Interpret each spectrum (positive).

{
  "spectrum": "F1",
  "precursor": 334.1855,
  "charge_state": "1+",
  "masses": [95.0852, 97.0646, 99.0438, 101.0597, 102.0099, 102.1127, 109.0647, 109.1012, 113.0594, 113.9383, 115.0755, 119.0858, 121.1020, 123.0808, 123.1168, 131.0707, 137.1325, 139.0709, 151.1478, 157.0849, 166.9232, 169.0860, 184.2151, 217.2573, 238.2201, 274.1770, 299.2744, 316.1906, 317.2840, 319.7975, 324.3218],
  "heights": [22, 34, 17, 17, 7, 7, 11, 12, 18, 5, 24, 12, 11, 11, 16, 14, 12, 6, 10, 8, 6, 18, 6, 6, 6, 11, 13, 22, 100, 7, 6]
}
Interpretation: Ion formula probably C15H28NO7+. This scan alone may not settle the call. (p = 0.82). It comes off at 10.8 min.
Fragment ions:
- m/z 169.0860 C9H13O3+
- m/z 157.0849 C8H13O3+
- m/z 151.1478 C11H19+
- m/z 137.1325 C10H17+
- m/z 131.0707 C6H11O3+
- m/z 123.1168 C9H15+
- m/z 123.0808 C8H11O+
- m/z 121.1020 C9H13+
- m/z 119.0858 C9H11+
- m/z 115.0755 C6H11O2+
- m/z 113.0594 C6H9O2+
- m/z 109.1012 C8H13+
- m/z 109.0647 C7H9O+
- m/z 101.0597 C5H9O2+
- m/z 99.0438 C5H7O2+
- m/z 97.0646 C6H9O+
- m/z 95.0852 C7H11+

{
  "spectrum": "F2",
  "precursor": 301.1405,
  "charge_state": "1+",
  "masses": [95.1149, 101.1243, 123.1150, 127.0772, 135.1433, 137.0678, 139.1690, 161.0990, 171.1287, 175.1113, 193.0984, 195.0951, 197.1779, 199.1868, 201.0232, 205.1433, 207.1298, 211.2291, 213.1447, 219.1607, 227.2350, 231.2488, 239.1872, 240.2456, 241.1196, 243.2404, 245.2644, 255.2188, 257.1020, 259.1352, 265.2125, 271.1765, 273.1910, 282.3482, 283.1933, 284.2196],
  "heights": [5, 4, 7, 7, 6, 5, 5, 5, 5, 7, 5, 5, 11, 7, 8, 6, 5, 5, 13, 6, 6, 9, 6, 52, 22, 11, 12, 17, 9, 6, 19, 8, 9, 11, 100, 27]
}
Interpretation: Ion formula probably C16H22NaO4+. Some main peaks are unassigned, so the spectrum may be mixed. It comes off at 10.8 min.

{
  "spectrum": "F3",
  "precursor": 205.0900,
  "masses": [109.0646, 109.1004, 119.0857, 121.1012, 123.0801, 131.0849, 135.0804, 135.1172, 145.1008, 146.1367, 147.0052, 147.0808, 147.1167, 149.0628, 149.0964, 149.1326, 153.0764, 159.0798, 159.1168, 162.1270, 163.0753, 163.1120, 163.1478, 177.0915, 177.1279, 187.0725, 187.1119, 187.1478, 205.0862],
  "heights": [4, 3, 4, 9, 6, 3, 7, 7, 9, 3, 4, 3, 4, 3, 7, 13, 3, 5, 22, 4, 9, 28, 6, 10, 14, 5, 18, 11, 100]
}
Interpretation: Fragments with one fitting formula: 159.1168 C12H15+, 145.1008 C11H13+, 131.0849 C10H11+. No formula scored well. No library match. It comes off at 10.8 min.

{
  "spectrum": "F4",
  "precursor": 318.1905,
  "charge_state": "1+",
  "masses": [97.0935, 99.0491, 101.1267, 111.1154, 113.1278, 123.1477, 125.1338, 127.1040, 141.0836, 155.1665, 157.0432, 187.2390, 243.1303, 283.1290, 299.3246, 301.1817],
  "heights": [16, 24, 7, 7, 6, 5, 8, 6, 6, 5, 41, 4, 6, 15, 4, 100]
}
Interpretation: Ion formula C15H28NO6+; adduct and structure open. This scan alone may not settle the call. Some main peaks are unassigned, so the spectrum may be mixed. It comes off at 10.8 min.

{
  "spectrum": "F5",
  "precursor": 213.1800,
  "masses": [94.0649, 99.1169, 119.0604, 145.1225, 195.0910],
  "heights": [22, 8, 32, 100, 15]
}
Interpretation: No formula scored well. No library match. It comes off at 10.8 min.

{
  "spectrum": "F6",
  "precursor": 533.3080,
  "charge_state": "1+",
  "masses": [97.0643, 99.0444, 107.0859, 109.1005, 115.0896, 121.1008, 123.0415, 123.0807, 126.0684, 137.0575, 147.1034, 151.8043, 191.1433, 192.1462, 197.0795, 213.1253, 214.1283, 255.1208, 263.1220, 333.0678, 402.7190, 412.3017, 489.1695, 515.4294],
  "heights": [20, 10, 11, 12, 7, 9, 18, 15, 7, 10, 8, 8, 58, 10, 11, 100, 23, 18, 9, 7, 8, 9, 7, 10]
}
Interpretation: Ion formula probably C30H45O8+. This scan alone may not settle the call. It comes off at 10.9 min.

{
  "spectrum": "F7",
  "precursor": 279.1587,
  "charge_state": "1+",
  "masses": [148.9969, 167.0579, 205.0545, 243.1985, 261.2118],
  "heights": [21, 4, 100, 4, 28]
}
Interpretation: Ion formula C16H23O4+; adduct and structure open. This scan alone may not settle the call. Some main peaks are unassigned, so the spectrum may be mixed. It comes off at 11.0 min.

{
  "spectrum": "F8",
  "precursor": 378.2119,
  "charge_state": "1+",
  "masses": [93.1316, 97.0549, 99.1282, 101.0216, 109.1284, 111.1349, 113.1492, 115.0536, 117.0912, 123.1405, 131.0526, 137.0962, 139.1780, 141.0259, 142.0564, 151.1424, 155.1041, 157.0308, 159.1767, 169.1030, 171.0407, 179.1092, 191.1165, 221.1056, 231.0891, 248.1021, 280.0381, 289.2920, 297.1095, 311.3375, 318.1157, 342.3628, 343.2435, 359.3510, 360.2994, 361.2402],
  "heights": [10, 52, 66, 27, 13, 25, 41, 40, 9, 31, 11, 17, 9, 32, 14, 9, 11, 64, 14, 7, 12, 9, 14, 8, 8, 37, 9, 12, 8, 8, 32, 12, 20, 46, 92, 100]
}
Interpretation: Fragments with one fitting formula: 137.0962 C9H13O+, 117.0912 C6H13O2+, 115.0536 C9H7+. No formula scored well. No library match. It comes off at 11.0 min.

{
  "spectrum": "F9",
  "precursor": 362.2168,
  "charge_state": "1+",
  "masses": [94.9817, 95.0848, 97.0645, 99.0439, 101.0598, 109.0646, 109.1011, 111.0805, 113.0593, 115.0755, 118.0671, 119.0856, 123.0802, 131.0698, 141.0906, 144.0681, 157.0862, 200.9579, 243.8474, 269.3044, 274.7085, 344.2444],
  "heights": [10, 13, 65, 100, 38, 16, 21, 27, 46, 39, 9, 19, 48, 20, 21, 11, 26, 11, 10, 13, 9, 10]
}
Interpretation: Likely formula C17H28O7 ([M+NH4]+, ion C17H32NO7+). (p = 0.78). It comes off at 11.0 min.
Fragment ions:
- m/z 157.0862 C8H13O3+
- m/z 141.0906 C8H13O2+
- m/z 131.0698 C6H11O3+
- m/z 123.0802 C8H11O+
- m/z 119.0856 C9H11+
- m/z 115.0755 C6H11O2+
- m/z 113.0593 C6H9O2+
- m/z 111.0805 C7H11O+
- m/z 109.1011 C8H13+
- m/z 109.0646 C7H9O+
- m/z 101.0598 C5H9O2+
- m/z 99.0439 C5H7O2+
- m/z 97.0645 C6H9O+
- m/z 95.0848 C7H11+

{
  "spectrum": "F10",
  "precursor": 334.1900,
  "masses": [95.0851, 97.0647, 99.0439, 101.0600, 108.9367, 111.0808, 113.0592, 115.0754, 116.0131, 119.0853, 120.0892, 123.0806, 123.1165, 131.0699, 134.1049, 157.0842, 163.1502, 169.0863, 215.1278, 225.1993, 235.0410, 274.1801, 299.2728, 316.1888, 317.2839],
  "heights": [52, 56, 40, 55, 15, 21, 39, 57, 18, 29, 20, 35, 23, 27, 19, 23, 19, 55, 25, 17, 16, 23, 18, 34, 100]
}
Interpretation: Fragments with one fitting formula: 169.0863 C9H13O3+, 123.1165 C9H15+, 123.0806 C8H11O+, 119.0853 C9H11+, 115.0754 C6H11O2+, 111.0808 C7H11O+, 101.0600 C5H9O2+, 99.0439 C5H7O2+, 97.0647 C6H9O+, 95.0851 C7H11+. No formula scored well. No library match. It comes off at 11.0 min.

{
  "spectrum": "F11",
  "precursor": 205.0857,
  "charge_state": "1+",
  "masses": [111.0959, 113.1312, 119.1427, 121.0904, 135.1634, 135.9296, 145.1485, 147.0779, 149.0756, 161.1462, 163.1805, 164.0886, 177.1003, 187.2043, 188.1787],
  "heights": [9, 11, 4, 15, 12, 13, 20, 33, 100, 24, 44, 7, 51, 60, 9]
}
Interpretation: Ion formula probably C12H13O3+. This scan alone may not settle the call. Some main peaks are unassigned, so the spectrum may be mixed. It comes off at 11.1 min.

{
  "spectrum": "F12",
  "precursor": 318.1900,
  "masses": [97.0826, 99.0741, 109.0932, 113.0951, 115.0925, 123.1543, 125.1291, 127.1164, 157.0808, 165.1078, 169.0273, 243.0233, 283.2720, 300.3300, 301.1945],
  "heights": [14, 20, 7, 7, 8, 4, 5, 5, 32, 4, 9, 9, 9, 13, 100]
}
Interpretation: Ion formula C15H28NO6+; adduct and structure open. This scan alone may not settle the call. Some main peaks are unassigned, so the spectrum may be mixed. It comes off at 11.1 min.

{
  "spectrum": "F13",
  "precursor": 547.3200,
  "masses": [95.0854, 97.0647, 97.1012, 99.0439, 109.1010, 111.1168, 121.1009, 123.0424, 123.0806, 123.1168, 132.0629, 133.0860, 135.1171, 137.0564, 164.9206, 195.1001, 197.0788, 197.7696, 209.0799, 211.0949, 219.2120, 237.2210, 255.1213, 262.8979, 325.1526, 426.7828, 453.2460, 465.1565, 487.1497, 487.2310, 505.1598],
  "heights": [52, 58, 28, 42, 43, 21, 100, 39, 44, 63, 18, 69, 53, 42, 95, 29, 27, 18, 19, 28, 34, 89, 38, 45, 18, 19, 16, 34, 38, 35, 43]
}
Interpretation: Fragments with one fitting formula: 135.1171 C10H15+, 133.0860 C6H13O3+, 123.1168 C9H15+, 123.0806 C8H11O+, 121.1009 C9H13+, 111.1168 C8H15+, 109.1010 C8H13+, 99.0439 C5H7O2+, 97.1012 C7H13+, 97.0647 C6H9O+, 95.0854 C7H11+. Often a marker: 133.0860 (polyethylene glycol unit); isomers are possible. No formula scored well. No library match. It comes off at 11.1 min.

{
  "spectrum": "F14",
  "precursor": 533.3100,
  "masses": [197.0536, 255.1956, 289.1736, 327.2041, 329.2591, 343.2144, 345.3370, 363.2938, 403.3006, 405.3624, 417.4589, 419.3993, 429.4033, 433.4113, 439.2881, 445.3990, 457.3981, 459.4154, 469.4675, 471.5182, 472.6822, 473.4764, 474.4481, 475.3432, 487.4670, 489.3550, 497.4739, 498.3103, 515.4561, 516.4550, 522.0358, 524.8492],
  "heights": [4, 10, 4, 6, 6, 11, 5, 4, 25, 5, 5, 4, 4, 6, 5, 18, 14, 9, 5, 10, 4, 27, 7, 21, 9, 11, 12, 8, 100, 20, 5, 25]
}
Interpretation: Ion formula probably C30H45O8+. This scan alone may not settle the call. Some main peaks are unassigned, so the spectrum may be mixed. It comes off at 11.1 min.

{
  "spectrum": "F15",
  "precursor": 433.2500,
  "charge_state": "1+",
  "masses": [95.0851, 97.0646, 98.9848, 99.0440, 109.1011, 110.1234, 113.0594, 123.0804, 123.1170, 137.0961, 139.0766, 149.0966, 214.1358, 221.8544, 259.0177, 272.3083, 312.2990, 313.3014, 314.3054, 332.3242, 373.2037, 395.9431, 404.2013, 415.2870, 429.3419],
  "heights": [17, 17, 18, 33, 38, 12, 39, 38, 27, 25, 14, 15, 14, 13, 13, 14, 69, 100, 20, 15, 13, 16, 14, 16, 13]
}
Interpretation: Fragments with one fitting formula: 149.0966 C10H13O+, 137.0961 C9H13O+, 123.1170 C9H15+, 123.0804 C8H11O+, 113.0594 C6H9O2+, 109.1011 C8H13+, 99.0440 C5H7O2+, 97.0646 C6H9O+, 95.0851 C7H11+. No formula scored well. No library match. It comes off at 11.1 min.

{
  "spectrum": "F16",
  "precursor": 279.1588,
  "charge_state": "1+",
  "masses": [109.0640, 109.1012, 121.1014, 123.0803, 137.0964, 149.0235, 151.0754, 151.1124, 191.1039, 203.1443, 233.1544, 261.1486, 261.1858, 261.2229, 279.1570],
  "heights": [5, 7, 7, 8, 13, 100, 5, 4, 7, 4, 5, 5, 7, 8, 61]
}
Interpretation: Likely formula C16H22O4 ([M+H]+, ion C16H23O4+). (p = 0.97). It comes off at 11.2 min.
Fragment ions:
- m/z 279.1570 C16H23O4+ precursor
- m/z 261.1486 C16H21O3+ (H2O lost)
- m/z 233.1544 C15H21O2+ (CH2O2 lost)
- m/z 151.1124 C10H15O+
- m/z 151.0754 C9H11O2+
- m/z 149.0235 C8H5O3+
- m/z 137.0964 C9H13O+
- m/z 123.0803 C8H11O+
- m/z 121.1014 C9H13+
- m/z 109.1012 C8H13+
- m/z 109.0640 C7H9O+
Candidates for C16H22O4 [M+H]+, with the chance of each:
- Dibutyl phthalate, CCCCOC(=O)c1ccccc1C(=O)OCCCC (20%)
- MEHP, CCCCC(CC)COC(=O)c1ccccc1C(=O)O (10%)
- Octyl hydrogen phthalate, CCCCCCCCOC(=O)c1ccccc1C(=O)O (9%)
- Diisobutyl phthalate, CC(C)COC(=O)c1ccccc1C(=O)OCC(C)C (7%)
- something else (54%)

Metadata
Organism or sample type: Homo sapiens
MS platform: LTQ Orbitrap Velos
Study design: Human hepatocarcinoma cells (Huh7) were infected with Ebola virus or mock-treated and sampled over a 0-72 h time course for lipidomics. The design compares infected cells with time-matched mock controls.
Preparation in this study: Lipids extracted from cell monolayers by chloroform/methanol (MPLEx); lipid phase analysed by LC-MS/MS on an LTQ Orbitrap Velos, positive mode.
This injection: time: 0 h; treatment: Ebola virus infection; material: hepatocarcinoma cell line cells; extract: chloroform/methanol lipid phase (MPLEx); method: lipidomics LC-MS/MS positive mode, LTQ Orbitrap Velos
Study: Hepatocarcinoma cell line Lipidome response to Ebola (GNPS)
Keywords: omics, lipidomics, Ebola
